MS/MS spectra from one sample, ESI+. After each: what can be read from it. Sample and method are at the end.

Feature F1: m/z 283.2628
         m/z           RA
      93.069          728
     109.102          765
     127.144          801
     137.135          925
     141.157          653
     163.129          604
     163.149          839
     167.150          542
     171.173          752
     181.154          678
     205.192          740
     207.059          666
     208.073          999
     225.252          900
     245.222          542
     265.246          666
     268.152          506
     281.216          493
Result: Tentative composition C18H35O2+. Much of the strong signal is not assigned to this ion. tR 6.8 min.

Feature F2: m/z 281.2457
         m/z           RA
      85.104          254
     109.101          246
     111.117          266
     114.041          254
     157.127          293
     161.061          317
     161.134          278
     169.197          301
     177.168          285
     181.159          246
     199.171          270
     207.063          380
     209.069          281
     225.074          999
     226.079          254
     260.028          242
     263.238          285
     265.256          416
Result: Small ions: 111.117 C8H15+, 109.101 C8H13+. Formula: undetermined. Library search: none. tR 6.7 min.

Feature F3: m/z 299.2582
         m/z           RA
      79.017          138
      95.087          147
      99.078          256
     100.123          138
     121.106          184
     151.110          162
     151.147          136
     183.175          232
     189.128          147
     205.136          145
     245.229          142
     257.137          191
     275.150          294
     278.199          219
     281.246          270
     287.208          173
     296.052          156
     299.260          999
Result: Tentative composition C18H35O3+. Much of the strong signal is not assigned to this ion. tR 6.8 min.

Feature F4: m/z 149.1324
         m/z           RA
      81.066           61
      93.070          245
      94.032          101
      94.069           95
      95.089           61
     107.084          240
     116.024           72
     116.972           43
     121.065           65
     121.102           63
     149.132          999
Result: Composition C11H17+; not identified further. This scan alone may not settle the call. Confidence 0.96. tR 6.5 min.
Peak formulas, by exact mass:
93.070: C7H9+ (loss of C4H8)
107.084: C8H11+ (loss of C3H6)
121.102: C9H13+ (loss of C2H4)
149.132: precursor

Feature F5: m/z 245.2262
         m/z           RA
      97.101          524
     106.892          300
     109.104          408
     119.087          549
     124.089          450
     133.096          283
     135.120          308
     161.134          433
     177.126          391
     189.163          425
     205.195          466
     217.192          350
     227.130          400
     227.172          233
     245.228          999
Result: Tentative composition C18H29+. This scan alone may not settle the call. tR 6.4 min.

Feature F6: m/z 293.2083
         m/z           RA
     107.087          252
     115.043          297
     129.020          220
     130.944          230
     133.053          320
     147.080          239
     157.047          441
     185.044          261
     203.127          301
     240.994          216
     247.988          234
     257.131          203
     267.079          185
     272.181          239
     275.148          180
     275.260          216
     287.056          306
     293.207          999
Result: Tentative composition C16H30NaO3+. Another ion of the same compound would help confirm this. Much of the strong signal is not assigned to this ion. tR 6.5 min.

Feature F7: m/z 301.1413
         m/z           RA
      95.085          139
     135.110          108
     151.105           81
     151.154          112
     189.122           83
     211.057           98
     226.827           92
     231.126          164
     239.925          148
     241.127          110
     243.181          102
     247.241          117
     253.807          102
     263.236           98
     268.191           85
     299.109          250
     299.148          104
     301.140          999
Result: Composition C16H22NaO4+; not identified further. Another ion of the same compound would help confirm this. tR 6.6 min.

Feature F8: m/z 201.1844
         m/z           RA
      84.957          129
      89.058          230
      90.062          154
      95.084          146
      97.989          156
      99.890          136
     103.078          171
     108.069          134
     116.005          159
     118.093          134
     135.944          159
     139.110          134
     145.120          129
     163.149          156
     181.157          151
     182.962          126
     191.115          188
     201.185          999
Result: Composition C12H25O2+; not identified further. This scan alone may not settle the call. Much of the strong signal is not assigned to this ion. tR 6.5 min.

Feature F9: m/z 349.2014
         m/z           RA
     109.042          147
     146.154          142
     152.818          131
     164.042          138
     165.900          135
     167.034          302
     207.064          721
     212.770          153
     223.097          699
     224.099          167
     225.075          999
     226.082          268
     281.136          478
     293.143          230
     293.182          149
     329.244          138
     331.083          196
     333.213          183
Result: Tentative composition C20H29O5+. Confidence 0.81. tR 6.7 min.
Peak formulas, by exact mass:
167.034: C8H7O4+ (loss of C12H22O)
207.064: C11H11O4+ (loss of C9H18O)
223.097: C12H15O4+ (loss of C8H14O)
225.075: C11H13O5+ (loss of C9H16)
281.136: C15H21O5+ (loss of C5H8)

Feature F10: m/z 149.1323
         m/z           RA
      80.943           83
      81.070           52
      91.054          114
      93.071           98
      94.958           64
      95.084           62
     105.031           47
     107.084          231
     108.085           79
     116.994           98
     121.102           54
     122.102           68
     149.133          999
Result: Composition C11H17+; not identified further. tR 6.4 min.

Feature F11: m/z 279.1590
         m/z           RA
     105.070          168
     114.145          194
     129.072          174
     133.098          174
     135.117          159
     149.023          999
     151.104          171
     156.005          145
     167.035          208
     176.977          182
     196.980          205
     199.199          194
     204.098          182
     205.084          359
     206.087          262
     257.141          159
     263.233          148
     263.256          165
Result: [M+H]+ of C16H22O4; a weak lead is Dibutyl phthalate, CCCCOC(=O)c1ccccc1C(=O)OCCCC or something close to it. Much of the strong signal is not assigned to this ion. tR 6.6 min.

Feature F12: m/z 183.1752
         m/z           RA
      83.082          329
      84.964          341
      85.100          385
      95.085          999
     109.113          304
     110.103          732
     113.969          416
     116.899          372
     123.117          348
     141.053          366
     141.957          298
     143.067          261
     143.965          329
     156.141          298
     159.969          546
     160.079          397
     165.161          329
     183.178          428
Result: Tentative composition C12H23O+. Possibly formed in the source. Much of the strong signal is not assigned to this ion. tR 6.8 min.

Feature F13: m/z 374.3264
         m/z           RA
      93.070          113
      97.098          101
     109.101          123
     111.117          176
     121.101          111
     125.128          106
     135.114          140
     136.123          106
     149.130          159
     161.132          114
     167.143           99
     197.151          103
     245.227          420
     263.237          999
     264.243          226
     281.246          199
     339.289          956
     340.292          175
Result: Tentative composition C21H44NO4+. Confidence 0.57. tR 6.7 min.
Peak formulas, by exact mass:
93.070: C7H9+
109.101: C8H13+
111.117: C8H15+
121.101: C9H13+
161.132: C12H17+
167.143: C11H19O+
245.227: C18H29+ (loss of C3H15NO4)
263.237: C18H31O+ (loss of C3H13NO3)
281.246: C18H33O2+ (loss of C3H11NO2)
339.289: C21H39O3+ (loss of H2O + NH3)

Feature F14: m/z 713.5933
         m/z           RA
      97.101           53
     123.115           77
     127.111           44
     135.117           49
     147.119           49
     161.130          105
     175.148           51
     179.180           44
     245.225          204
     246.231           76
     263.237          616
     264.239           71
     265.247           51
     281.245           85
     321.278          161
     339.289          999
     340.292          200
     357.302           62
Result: Tentative composition C42H81O8+. Confidence 0.54. tR 6.6 min.
Peak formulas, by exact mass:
97.101: C7H13+
127.111: C8H15O+
135.117: C10H15+
175.148: C13H19+
179.180: C13H23+
245.225: C18H29+
263.237: C18H31O+
281.245: C18H33O2+
321.278: C21H37O2+
339.289: C21H39O3+
357.302: C21H41O4+

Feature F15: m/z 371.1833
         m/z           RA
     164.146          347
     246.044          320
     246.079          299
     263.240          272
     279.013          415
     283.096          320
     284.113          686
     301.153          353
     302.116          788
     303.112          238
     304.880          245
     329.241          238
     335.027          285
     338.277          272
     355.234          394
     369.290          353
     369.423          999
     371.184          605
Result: Tentative composition C20H28NaO5+. Another ion of the same compound would help confirm this. Much of the strong signal is not assigned to this ion. tR 6.8 min.

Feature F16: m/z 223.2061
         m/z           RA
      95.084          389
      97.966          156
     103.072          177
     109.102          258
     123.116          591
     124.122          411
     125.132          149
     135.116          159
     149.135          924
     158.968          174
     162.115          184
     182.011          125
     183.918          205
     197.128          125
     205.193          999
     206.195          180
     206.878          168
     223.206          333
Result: C15H27O+; most likely C15H26O as [M+H]+. No structure assigned. Much of the strong signal is not assigned to this ion. tR 6.5 min.

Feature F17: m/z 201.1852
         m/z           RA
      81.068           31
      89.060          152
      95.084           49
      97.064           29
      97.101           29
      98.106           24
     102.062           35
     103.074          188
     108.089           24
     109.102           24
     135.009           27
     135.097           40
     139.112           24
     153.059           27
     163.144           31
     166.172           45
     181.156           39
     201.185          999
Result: Composition C12H25O2+; not identified further. tR 6.9 min.

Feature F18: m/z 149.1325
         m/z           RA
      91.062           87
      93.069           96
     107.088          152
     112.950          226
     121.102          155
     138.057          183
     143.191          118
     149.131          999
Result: Tentative composition C11H17+. tR 6.5 min.

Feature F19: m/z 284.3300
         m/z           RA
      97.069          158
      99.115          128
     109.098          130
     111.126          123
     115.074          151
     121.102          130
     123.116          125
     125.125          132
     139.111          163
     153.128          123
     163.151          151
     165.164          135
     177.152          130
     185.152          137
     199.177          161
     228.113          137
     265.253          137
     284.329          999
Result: Tentative composition C19H42N+. This scan alone may not settle the call. Much of the strong signal is not assigned to this ion. tR 6.8 min.

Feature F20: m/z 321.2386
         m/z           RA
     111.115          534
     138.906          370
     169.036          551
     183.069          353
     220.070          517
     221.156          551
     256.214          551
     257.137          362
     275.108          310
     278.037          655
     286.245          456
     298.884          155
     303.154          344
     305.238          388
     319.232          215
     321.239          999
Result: Tentative composition C18H34NaO3+. Another ion of the same compound would help confirm this. Much of the strong signal is not assigned to this ion. tR 6.8 min.

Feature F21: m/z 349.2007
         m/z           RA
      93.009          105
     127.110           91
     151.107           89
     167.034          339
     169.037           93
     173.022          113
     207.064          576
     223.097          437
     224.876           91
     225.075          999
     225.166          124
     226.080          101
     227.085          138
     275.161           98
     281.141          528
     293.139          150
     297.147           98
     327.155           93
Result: Tentative composition C20H29O5+. Confidence 0.83. tR 6.8 min.
Peak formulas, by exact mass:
167.034: C8H7O4+ (loss of C12H22O)
207.064: C11H11O4+ (loss of C9H18O)
223.097: C12H15O4+ (loss of C8H14O)
225.075: C11H13O5+ (loss of C9H16)
293.139: C16H21O5+ (loss of C4H8)
297.147: C19H21O3+ (loss of CH8O2)

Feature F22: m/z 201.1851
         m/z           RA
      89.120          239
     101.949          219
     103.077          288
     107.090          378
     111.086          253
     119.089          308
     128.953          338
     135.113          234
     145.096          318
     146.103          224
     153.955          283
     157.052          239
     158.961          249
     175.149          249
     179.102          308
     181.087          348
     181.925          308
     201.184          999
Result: Composition C12H25O2+; not identified further. This scan alone may not settle the call. Much of the strong signal is not assigned to this ion. tR 6.6 min.

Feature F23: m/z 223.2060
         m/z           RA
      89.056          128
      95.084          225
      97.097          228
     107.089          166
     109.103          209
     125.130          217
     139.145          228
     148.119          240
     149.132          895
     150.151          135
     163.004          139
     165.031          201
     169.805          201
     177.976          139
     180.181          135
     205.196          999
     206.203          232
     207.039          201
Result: C15H27O+; most likely C15H26O as [M+H]+. No structure assigned. Much of the strong signal is not assigned to this ion. tR 6.6 min.

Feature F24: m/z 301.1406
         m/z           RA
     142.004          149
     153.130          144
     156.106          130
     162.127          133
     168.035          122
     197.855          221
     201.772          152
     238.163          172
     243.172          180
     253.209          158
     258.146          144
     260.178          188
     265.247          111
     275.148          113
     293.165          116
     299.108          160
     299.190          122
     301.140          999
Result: Tentative composition C16H22NaO4+. Another ion of the same compound would help confirm this. Much of the strong signal is not assigned to this ion. tR 6.5 min.

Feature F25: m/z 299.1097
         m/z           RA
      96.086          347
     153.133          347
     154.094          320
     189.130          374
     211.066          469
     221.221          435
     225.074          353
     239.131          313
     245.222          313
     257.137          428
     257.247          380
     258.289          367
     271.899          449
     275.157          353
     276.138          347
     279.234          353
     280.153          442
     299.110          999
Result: Tentative composition C12H20NaO7+. Much of the strong signal is not assigned to this ion. tR 6.5 min.

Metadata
Species named by the depositors: Homo sapiens
Mass spectrometer: maXis
Study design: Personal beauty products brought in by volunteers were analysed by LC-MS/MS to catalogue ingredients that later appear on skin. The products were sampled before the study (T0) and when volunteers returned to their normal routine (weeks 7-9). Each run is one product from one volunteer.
Preparation in this study: Products extracted in 50:50 ethanol/water, dried, resuspended with internal standards (fluconazole, amitriptyline); UPLC C18 column, maXis Q-TOF, positive ESI, data-dependent MS/MS, m/z 80-2000.
Material: personal beauty product
Method: UPLC-Q-TOF maXis positive mode
Title: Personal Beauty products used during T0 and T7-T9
